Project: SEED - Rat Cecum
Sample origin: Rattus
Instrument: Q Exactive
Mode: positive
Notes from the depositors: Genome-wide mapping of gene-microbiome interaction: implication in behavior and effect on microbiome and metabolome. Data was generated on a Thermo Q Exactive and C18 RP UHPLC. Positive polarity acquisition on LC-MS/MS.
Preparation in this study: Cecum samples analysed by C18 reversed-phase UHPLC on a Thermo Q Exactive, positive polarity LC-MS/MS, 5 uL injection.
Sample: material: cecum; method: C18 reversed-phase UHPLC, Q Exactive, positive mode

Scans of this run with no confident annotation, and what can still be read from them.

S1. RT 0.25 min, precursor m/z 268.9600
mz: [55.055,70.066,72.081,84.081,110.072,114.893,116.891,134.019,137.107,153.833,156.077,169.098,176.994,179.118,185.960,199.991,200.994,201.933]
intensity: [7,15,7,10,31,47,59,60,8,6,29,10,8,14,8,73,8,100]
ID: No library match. Formula: undetermined.

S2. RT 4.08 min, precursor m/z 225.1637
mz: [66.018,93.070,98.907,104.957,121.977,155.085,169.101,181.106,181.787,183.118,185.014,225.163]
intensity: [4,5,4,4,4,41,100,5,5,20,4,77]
annotation: [null,"C7H9+",null,null,null,"C12H11+","C13H13+",null,null,null,null,"C17H21+ (precursor)"]
ID: Best ion formula, uncertain: C17H21+. May be an in-source fragment. (p = 0.72)

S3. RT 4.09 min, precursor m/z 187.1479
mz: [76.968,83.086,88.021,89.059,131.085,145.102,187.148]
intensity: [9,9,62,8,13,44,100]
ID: Ion formula C14H19+; adduct and structure open.

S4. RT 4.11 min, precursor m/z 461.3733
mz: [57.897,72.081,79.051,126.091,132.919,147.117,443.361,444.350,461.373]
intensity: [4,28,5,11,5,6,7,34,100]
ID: Ion formula C28H49N2O3+; adduct and structure open.

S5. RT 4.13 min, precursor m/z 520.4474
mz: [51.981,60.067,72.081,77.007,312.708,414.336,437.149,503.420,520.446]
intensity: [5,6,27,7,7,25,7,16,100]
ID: C31H58N3O3+; most likely C31H57N3O3 as [M+H]+. No structure assigned.
